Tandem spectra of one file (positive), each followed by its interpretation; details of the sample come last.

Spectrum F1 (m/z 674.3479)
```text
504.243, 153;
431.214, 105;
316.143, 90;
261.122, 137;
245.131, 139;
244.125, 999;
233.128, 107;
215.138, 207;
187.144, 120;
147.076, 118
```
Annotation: Ion C32H48N7O9+, likely [M+H]+ of C32H47N7O9; structure open. Estimated probability 0.77. Eluted at 3.0 min.
Structure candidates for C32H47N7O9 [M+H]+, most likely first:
- CC(N)C(=O)NC(C(=O)N1CCCC1C(=O)NC(Cc1ccc(O)cc1)C(=O)N1CCCC1C(=O)NC(CCC(N)=O)C(=O)O)C(C)C 0.14
- something else 0.86
Assigned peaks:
- m/z 431.214 C23H31N2O6+
- m/z 261.122 C14H17N2O3+
- m/z 244.125 C8H16N6O3+•
- m/z 215.138 C10H19N2O3+
- m/z 147.076 C5H11N2O3+

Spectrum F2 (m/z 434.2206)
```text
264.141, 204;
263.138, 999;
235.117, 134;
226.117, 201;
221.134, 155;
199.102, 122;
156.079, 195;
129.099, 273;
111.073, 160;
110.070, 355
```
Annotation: Small ions: 156.079 C11H10N+, 110.070 C5H8N3+. Possible markers: 110.070 (histidine immonium). No confident formula. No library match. Eluted at 3.4 min.

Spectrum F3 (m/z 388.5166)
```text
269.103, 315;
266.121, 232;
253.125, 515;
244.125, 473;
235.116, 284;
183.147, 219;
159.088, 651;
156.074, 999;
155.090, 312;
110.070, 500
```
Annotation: Small ions: 110.070 C5H8N3+. Possible markers: 110.070 (histidine immonium). No confident formula. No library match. Eluted at 3.2 min.

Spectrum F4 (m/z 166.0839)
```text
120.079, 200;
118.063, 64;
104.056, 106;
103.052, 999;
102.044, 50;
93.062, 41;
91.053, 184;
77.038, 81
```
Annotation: Mass differences fit CH2O2 to 120.079. Small ions: 120.079 C8H10N+, 91.053 C7H7+. Possible markers: 120.079 (phenylalanine immonium), 91.053 (benzyl or tropylium). No confident formula. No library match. Eluted at 0.7 min.

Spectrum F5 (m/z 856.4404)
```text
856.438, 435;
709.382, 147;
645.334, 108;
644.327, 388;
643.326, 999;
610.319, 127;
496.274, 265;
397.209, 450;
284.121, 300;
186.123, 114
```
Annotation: Ion C37H62N9O14+, likely [M+H]+ of C37H61N9O14; structure open. Estimated probability 0.81. Eluted at 3.2 min.
Structure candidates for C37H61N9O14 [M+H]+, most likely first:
- CCC(C)C(NC(=O)C(CCC(=O)O)NC(=O)CNC(=O)C1CCCN1C(=O)C(NC(=O)C(N)CC(N)=O)C(C)C)C(=O)NC(C(=O)NC(CCC(=O)O)C(=O)O)C(C)C (in silico) 0.07
- CC(C)CC(NC(=O)C(CCC(=O)O)NC(=O)CNC(=O)C1CCCN1C(=O)C(NC(=O)C(N)CC(N)=O)C(C)C)C(=O)NC(C(=O)NC(CCC(=O)O)C(=O)O)C(C)C (in silico) 0.04
- something else 0.89
Assigned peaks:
- m/z 856.438 C37H62N9O14+ precursor
- m/z 284.121 C12H18N3O5+
- m/z 186.123 C8H16N3O2+

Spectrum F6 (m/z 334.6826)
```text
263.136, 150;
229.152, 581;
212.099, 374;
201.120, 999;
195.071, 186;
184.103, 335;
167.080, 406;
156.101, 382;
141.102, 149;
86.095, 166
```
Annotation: Small ions: 86.095 C5H12N+. Possible markers: 86.095 (leucine or isoleucine immonium). No confident formula. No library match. Eluted at 3.5 min.

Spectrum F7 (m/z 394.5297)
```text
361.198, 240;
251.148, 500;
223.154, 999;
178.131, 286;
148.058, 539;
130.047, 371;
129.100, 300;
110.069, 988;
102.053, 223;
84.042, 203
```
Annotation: No confident formula. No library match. Eluted at 2.8 min.

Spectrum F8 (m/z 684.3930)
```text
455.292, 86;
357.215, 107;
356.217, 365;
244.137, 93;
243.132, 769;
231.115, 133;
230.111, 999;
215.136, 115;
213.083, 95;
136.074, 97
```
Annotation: Ion C31H54N7O10+, likely [M+H]+ of C31H53N7O10; structure open. Likely class: Carboxylic acids and derivatives. Estimated probability 0.90. Eluted at 3.4 min.
Assigned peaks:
- m/z 357.215 C21H29N2O3+
- m/z 243.132 C11H19N2O4+
- m/z 230.111 C9H16N3O4+
- m/z 136.074 C8H10NO+

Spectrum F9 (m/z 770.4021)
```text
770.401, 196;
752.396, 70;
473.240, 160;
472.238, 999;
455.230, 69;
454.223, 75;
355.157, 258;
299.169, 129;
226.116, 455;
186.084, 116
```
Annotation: Tentative composition C33H56N9O12+. Estimated probability 0.65. Eluted at 3.3 min.
Assigned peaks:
- m/z 770.401 C33H56N9O12+ precursor
- m/z 226.116 C10H16N3O3+

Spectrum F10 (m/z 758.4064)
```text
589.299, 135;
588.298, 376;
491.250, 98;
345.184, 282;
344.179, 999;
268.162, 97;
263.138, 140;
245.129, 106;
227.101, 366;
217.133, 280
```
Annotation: Ion C37H56N7O10+, likely [M+H]+ of C37H55N7O10; structure open. Likely class: Carboxylic acids and derivatives. Estimated probability 0.83. Eluted at 3.8 min.
Structure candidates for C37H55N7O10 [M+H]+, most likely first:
- CC(NC(=O)C(N)C(C)C)C(=O)N1CCCC1C(=O)NC(Cc1ccccc1)C(=O)N1CCCC1C(=O)NC(CCC(=O)O)C(=O)NC(C(=O)O)C(C)C (in silico) 0.22
- something else 0.78
Assigned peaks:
- m/z 588.298 C29H42N5O8+ (loss of C8H14N2O2)
- m/z 491.250 C29H35N2O5+
- m/z 263.138 C14H19N2O3+

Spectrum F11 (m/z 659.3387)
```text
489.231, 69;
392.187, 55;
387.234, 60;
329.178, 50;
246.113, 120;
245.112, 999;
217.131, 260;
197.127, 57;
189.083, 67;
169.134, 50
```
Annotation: Tentative composition C32H47N6O9+. A better scan would help confirm this. Estimated probability 0.66. Eluted at 3.5 min.
Structure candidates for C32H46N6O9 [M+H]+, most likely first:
- CC(NC(=O)C(N)C(C)C)C(=O)N1CCCC1C(=O)NC(Cc1ccccc1)C(=O)N1CCCC1C(=O)NC(CCC(=O)O)C(=O)O 0.49
- something else 0.51
Assigned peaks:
- m/z 489.231 C24H33N4O7+ (loss of C8H14N2O2)
- m/z 392.187 C17H30NO9+
- m/z 217.131 C13H17N2O+
- m/z 197.127 C10H17N2O2+

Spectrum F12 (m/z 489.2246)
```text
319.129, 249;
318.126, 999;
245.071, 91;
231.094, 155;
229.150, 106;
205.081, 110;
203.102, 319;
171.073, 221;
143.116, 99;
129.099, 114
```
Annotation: No confident formula. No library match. Eluted at 2.8 min.

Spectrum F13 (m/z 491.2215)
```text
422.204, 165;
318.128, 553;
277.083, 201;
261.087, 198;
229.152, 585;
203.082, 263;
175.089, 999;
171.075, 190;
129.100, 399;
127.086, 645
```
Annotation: Small ions: 171.075 C7H11N2O3+, 127.086 C6H11N2O+. No confident formula. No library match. Eluted at 2.8 min.

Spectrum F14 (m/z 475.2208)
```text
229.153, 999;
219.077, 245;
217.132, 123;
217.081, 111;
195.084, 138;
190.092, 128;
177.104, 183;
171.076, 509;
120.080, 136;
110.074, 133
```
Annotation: Ion C20H35N4O7S+, likely [M+H]+ of C20H34N4O7S; structure open. A better scan would help confirm this. Estimated probability 0.90. Eluted at 3.3 min.
Structure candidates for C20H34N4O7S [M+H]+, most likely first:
- CCC(C)C(NC(=O)C1CCCN1C(=O)C(CCSC)NC(=O)C(N)CC(=O)O)C(=O)O (in silico) 0.08
- CSCCC(NC(=O)C(N)CC(=O)O)C(=O)N1CCCC1C(=O)NC(CC(C)C)C(=O)O (in silico) 0.03
- something else 0.89
Assigned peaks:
- m/z 229.153 C11H21N2O3+
- m/z 217.132 C13H17N2O+
- m/z 195.084 C7H15O6+
- m/z 177.104 C7H17N2OS+
- m/z 120.080 C8H10N+

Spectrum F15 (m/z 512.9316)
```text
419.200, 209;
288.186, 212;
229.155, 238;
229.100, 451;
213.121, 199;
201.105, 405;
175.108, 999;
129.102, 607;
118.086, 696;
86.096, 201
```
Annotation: Small ions: 129.102 C6H13N2O+, 118.086 C5H12NO2+, 86.096 C5H12N+. Possible markers: 86.096 (leucine or isoleucine immonium). No confident formula. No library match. Eluted at 3.3 min.

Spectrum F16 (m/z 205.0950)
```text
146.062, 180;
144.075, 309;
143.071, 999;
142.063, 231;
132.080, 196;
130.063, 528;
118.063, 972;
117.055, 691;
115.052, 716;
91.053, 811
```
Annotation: Ion C11H13N2O2+, likely [M+H]+ of C11H12N2O2; structure open. A better scan would help confirm this. Estimated probability 0.71. Eluted at 2.6 min.
Structure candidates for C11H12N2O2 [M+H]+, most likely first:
- Tryptophan, NC(Cc1c[nH]c2ccccc12)C(=O)O 0.11
- something else 0.89
Assigned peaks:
- m/z 143.071 C10H9N+•
- m/z 142.063 C10H8N+ (loss of CH5NO2)
- m/z 132.080 C9H10N+ (loss of C2H3NO2)
- m/z 115.052 C9H7+ (loss of C2H6N2O2)
- m/z 91.053 C7H7+ (loss of C4H6N2O2)

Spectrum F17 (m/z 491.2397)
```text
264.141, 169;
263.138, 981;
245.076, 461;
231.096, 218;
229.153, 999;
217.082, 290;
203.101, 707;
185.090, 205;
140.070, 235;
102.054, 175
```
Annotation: Small ions: 140.070 C7H10NO2+, 102.054 C4H8NO2+. No confident formula. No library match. Eluted at 3.5 min.

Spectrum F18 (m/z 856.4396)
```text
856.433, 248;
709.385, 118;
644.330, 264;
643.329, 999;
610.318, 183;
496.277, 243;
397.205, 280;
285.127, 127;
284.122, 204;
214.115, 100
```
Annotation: Ion C37H62N9O14+, likely [M+H]+ of C37H61N9O14; structure open. A better scan would help confirm this. Estimated probability 0.73. Eluted at 3.1 min.

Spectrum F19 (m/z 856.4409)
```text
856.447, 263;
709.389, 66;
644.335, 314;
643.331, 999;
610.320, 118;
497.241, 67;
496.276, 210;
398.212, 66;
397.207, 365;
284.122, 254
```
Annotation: Ion C37H62N9O14+, likely [M+H]+ of C37H61N9O14; structure open. Likely class: Carboxylic acids and derivatives. Estimated probability 0.85. Eluted at 3.3 min.
Structure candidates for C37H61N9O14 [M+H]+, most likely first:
- CCC(C)C(NC(=O)C(CCC(=O)O)NC(=O)CNC(=O)C1CCCN1C(=O)C(NC(=O)C(N)CC(N)=O)C(C)C)C(=O)NC(C(=O)NC(CCC(=O)O)C(=O)O)C(C)C (in silico) 0.07
- CC(C)CC(NC(=O)C(CCC(=O)O)NC(=O)CNC(=O)C1CCCN1C(=O)C(NC(=O)C(N)CC(N)=O)C(C)C)C(=O)NC(C(=O)NC(CCC(=O)O)C(=O)O)C(C)C (in silico) 0.04
- something else 0.89
Assigned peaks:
- m/z 709.389 C30H57N6O13+ (loss of C7H5N3O)
- m/z 496.276 C28H38N3O5+

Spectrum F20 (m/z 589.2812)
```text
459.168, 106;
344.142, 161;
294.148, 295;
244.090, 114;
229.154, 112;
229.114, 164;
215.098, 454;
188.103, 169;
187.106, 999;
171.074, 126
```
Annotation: Ion C24H41N6O11+, likely [M+H]+ of C24H40N6O11; structure open. A better scan would help confirm this. Estimated probability 0.88. Eluted at 3.0 min.
Structure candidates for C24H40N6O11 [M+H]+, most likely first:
- CC(C)CC(NC(=O)C(CC(N)=O)NC(=O)C(CCC(=O)O)NC(=O)C(NC(=O)C(N)CC(=O)O)C(C)C)C(=O)O (in silico) 0.06
- CCC(C)C(NC(=O)C(CC(N)=O)NC(=O)C(CCC(=O)O)NC(=O)C(NC(=O)C(N)CC(=O)O)C(C)C)C(=O)O (in silico) 0.04
- something else 0.90
Assigned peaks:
- m/z 459.168 C18H27N4O10+ (loss of C6H14N2O)
- m/z 344.142 C14H22N3O7+
- m/z 244.090 C9H14N3O5+
- m/z 229.154 C11H21N2O3+
- m/z 229.114 C8H15N5O3+•
- m/z 187.106 C8H15N2O3+
- m/z 171.074 C7H11N2O3+

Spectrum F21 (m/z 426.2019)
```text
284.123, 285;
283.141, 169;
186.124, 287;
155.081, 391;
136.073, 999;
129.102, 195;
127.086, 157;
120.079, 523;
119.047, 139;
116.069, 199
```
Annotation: Composition C23H28N3O5+; not identified further. Likely class: Carboxylic acids and derivatives. Estimated probability 1.00. Eluted at 3.3 min.
Assigned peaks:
- m/z 284.123 C12H18N3O5+ (loss of C11H10)
- m/z 283.141 C17H19N2O2+ (loss of C6H9NO3)
- m/z 155.081 C7H11N2O2+
- m/z 129.102 C6H13N2O+
- m/z 120.079 C8H10N+
- m/z 119.047 C6H5N3+•

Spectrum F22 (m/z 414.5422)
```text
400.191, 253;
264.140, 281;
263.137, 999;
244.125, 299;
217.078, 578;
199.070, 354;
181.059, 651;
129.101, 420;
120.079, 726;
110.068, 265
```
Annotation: Small ions: 129.101 C6H13N2O+, 120.079 C8H10N+. Possible markers: 120.079 (phenylalanine immonium). No confident formula. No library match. Eluted at 3.6 min.

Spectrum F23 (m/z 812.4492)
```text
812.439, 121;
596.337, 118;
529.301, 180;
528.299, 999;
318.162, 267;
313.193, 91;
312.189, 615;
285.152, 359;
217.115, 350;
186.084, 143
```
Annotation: Ion C36H62N9O12+, likely [M+H]+ of C36H61N9O12; structure open. Estimated probability 0.79. Eluted at 3.2 min.

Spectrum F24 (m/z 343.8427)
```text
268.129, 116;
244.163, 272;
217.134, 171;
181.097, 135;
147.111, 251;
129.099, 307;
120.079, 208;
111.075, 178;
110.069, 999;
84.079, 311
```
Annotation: Small ions: 120.079 C8H10N+, 84.079 C5H10N+. Possible markers: 120.079 (phenylalanine immonium), 84.079 (lysine or pipecolate immonium). No confident formula. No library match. Eluted at 2.8 min.

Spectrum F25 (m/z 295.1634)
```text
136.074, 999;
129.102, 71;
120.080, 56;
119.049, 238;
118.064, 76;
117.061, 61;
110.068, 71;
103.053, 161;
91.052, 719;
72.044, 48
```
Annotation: Likely H-Tyr-Leu-OH, CC(C)CC(NC(=O)C(N)Cc1ccc(O)cc1)C(=O)O or a close isomer (C15H22N2O4, [M+H]+). Likely class: Carboxylic acids and derivatives. A better scan would help confirm this. Estimated probability 0.89. Eluted at 3.0 min.
Structure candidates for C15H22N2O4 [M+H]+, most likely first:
- H-Tyr-Leu-OH, CC(C)CC(NC(=O)C(N)Cc1ccc(O)cc1)C(=O)O 0.36
- H-Tyr-Ile-OH, CCC(C)C(NC(=O)C(N)Cc1ccc(O)cc1)C(=O)O 0.08
- something else 0.56
Assigned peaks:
- m/z 136.074 C8H10NO+ (loss of C7H13NO3)
- m/z 129.102 C6H13N2O+ (loss of C9H10O3)
- m/z 120.080 C8H10N+ (loss of C7H13NO4)
- m/z 119.049 C8H7O+ (loss of C7H16N2O3)
- m/z 118.064 C8H8N+ (loss of C7H15NO4)
- m/z 103.053 C8H7+ (loss of C7H16N2O4)
- m/z 72.044 C3H6NO+

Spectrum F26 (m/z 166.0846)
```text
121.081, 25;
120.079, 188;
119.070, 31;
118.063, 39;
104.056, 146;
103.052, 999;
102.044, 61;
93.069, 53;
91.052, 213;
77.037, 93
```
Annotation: Mass differences fit CH2O2 to 120.079, C2H5NO2 to 91.052. Formula candidates: C9H12NO2+ (score 0.50, explains 40%). If right, neutral C9H11NO2, [M+H]+. Under C9H12NO2+: fragment formulas: 120.079 C8H10N+, 103.052 C8H7+, 93.069 C7H9+, 77.037 C6H5+. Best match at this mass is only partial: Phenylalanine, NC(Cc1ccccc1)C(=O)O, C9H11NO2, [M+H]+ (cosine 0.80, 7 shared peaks). Eluted at 0.9 min.

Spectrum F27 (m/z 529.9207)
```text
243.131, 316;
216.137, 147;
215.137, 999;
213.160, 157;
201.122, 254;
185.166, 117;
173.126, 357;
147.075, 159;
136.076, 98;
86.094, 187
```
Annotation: Small ions: 147.075 C5H11N2O3+. No confident formula. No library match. Eluted at 3.5 min.

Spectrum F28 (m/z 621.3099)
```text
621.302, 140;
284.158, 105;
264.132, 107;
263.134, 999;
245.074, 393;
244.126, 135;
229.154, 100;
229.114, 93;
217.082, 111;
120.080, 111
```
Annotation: Small ions: 120.080 C8H10N+. No confident formula. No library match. Eluted at 3.6 min.

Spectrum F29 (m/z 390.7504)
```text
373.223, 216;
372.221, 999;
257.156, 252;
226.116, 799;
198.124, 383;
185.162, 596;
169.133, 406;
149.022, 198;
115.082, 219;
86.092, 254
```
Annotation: No confident formula. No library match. Eluted at 3.0 min.

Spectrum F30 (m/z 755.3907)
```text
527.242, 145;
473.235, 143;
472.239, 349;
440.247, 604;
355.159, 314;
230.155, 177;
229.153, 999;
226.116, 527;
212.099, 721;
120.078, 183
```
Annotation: Ion C33H55N8O12+, likely [M+H]+ of C33H54N8O12; structure open. Estimated probability 0.77. Eluted at 3.5 min.
Assigned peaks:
- m/z 472.239 C25H34N3O6+
- m/z 229.153 C11H21N2O3+
- m/z 226.116 C10H16N3O3+

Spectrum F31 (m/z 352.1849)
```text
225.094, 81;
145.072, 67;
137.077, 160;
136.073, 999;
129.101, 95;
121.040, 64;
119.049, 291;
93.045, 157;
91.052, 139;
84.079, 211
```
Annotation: Ion C17H26N3O5+, likely [M+H]+ of C17H25N3O5; structure open. Eluted at 2.8 min.

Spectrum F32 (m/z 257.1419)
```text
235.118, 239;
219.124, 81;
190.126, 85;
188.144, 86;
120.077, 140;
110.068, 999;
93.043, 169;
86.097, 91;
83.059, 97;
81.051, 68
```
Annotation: No confident formula. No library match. Eluted at 3.2 min.

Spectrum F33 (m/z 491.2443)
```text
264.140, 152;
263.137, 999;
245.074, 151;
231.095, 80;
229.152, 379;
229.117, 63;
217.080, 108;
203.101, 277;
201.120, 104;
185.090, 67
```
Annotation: Ion C24H35N4O7+, likely [M+H]+ of C24H34N4O7; structure open. Estimated probability 0.81. Eluted at 3.4 min.
Structure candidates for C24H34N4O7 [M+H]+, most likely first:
- CC(C)C(NC(=O)C(N)CCC(=O)O)C(=O)N1CCCC1C(=O)NC(Cc1ccccc1)C(=O)O (in silico) 0.11
- CCC(C)C(NC(=O)C(N)CC(=O)O)C(=O)N1CCCC1C(=O)NC(Cc1ccccc1)C(=O)O 0.10
- something else 0.79
Assigned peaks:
- m/z 263.137 C14H19N2O3+
- m/z 245.074 C9H13N2O6+
- m/z 231.095 C9H15N2O5+
- m/z 229.152 C11H21N2O3+
- m/z 229.117 C10H17N2O4+
- m/z 217.080 C8H13N2O5+
- m/z 203.101 C8H15N2O4+
- m/z 185.090 C8H13N2O3+

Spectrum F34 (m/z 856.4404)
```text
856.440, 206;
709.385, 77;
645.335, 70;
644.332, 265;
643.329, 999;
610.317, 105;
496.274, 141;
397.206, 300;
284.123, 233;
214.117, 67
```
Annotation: Ion C37H62N9O14+, likely [M+H]+ of C37H61N9O14; structure open. Likely class: Carboxylic acids and derivatives. Estimated probability 0.84. Eluted at 3.3 min.
Structure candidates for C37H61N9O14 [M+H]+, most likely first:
- CCC(C)C(NC(=O)C(CCC(=O)O)NC(=O)CNC(=O)C1CCCN1C(=O)C(NC(=O)C(N)CC(N)=O)C(C)C)C(=O)NC(C(=O)NC(CCC(=O)O)C(=O)O)C(C)C (in silico) 0.07
- CC(C)CC(NC(=O)C(CCC(=O)O)NC(=O)CNC(=O)C1CCCN1C(=O)C(NC(=O)C(N)CC(N)=O)C(C)C)C(=O)NC(C(=O)NC(CCC(=O)O)C(=O)O)C(C)C (in silico) 0.04
- something else 0.89
Assigned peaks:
- m/z 856.440 C37H62N9O14+ precursor
- m/z 214.117 C9H16N3O3+

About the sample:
Source: Mus musculus
Instrument: maXis
Preparation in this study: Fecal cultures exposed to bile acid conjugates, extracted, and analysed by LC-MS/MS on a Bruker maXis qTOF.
Material: fecal culture
Method: LC-MS maXis
Treatment: Phe-conjugated bile acid
Dose: 5 uM
Title: Fecul Cultures with Microbially Conjugated Bile Acids
